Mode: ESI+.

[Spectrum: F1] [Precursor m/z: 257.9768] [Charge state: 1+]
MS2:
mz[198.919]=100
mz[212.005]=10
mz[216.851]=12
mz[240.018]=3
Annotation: Reads as inorganic or metal-containing ion. Retention time: 562 s. Energy setting: 35.

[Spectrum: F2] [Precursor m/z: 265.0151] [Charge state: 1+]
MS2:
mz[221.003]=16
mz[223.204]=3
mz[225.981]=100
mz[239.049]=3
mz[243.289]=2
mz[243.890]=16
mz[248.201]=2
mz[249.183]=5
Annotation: Reads as inorganic or metal-containing ion. A better scan would help confirm this. Retention time: 562 s. Energy setting: 35.

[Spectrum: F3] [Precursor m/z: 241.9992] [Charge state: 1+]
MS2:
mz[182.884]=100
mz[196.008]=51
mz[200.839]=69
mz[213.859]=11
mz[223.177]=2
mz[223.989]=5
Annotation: Reads as inorganic or metal-containing ion. Retention time: 562 s. Energy setting: 35.

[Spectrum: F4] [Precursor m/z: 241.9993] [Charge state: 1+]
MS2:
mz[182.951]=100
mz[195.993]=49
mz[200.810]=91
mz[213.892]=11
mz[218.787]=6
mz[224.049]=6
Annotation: Reads as inorganic or metal-containing ion. Retention time: 583 s. Energy setting: 35.

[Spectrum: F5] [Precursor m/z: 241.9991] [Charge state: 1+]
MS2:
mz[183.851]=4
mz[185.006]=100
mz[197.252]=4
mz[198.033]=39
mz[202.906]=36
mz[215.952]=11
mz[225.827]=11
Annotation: Reads as inorganic or metal-containing ion. A better scan would help confirm this. Retention time: 571 s. Energy setting: 35.

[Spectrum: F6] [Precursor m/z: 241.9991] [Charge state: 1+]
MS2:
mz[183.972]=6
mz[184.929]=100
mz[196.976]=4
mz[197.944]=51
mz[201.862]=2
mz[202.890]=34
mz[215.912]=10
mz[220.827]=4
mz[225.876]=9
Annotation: Reads as inorganic or metal-containing ion. Retention time: 568 s. Energy setting: 35.

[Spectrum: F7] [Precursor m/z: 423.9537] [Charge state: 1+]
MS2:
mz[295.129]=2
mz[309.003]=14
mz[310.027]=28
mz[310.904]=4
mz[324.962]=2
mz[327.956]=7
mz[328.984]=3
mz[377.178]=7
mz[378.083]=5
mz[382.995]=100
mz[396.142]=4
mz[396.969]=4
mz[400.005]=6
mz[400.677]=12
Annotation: Reads as inorganic or metal-containing ion. A better scan would help confirm this. Retention time: 574 s. Energy setting: 35.

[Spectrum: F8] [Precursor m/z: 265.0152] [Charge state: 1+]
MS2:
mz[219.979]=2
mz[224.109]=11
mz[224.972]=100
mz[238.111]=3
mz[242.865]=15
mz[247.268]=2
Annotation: Reads as inorganic or metal-containing ion. A better scan would help confirm this. Retention time: 566 s. Energy setting: 35.

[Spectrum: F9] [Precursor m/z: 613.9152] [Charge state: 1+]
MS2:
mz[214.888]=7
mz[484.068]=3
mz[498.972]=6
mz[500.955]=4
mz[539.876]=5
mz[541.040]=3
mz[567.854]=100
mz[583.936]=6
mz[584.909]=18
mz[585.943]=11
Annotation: Reads as inorganic or metal-containing ion. The spectrum may be mixed. Retention time: 575 s. Energy setting: 35.

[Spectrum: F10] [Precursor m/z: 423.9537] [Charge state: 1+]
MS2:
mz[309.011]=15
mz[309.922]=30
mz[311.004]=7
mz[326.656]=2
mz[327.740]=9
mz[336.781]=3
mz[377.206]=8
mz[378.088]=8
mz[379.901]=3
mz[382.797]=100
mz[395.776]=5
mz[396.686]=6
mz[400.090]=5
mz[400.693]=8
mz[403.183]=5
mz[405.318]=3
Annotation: Reads as inorganic or metal-containing ion. A better scan would help confirm this. Retention time: 570 s. Energy setting: 35.

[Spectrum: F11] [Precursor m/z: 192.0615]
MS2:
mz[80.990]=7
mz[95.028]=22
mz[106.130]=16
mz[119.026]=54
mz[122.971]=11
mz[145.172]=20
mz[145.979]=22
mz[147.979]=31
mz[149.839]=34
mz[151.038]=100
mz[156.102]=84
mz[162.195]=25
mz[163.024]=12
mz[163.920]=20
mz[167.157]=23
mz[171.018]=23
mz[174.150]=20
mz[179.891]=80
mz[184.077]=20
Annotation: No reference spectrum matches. No formula scored well. Retention time: 581 s. Energy setting: 35.

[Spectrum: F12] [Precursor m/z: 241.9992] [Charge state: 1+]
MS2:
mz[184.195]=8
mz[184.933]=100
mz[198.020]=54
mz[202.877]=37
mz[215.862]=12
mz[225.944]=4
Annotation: Reads as inorganic or metal-containing ion. A better scan would help confirm this. Retention time: 566 s. Energy setting: 35.

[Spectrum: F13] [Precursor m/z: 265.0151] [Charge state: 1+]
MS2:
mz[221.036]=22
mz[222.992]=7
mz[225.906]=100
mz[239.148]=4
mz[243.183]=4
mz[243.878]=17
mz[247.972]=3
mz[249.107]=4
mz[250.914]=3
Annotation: Reads as inorganic or metal-containing ion. A better scan would help confirm this. Retention time: 564 s. Energy setting: 35.

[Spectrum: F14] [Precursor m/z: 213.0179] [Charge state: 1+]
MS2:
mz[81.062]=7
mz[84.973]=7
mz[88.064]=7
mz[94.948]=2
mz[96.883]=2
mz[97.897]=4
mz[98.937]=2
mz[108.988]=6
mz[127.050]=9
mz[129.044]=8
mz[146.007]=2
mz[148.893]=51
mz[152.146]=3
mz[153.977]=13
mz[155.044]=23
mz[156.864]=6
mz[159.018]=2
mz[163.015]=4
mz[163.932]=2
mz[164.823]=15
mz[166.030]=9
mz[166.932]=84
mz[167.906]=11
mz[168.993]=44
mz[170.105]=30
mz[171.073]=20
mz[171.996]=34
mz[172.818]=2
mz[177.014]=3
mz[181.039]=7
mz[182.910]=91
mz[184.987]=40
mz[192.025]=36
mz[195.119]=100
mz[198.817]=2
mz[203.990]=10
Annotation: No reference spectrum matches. No formula scored well. Losses from the precursor: C2H4 to 184.987. The spectrum may be mixed. Retention time: 575 s. Energy setting: 35.

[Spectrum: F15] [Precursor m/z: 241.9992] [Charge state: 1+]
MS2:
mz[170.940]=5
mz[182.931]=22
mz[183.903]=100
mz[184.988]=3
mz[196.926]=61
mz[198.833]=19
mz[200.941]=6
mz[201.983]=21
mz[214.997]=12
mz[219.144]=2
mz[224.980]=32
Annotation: Reads as inorganic or metal-containing ion. Retention time: 573 s. Energy setting: 35.

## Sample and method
Listed for the study as a whole: Petroselinum crispum, blank sample
Acquired on: LTQ-FT (Thermo Fisher Scientific)
Sample: organism: Petroselinum crispum; treatment: greenhouse grown, 15N labeled; cultivar: Paramount; tissue: shoot
Title: LC-MS analysis of parsley
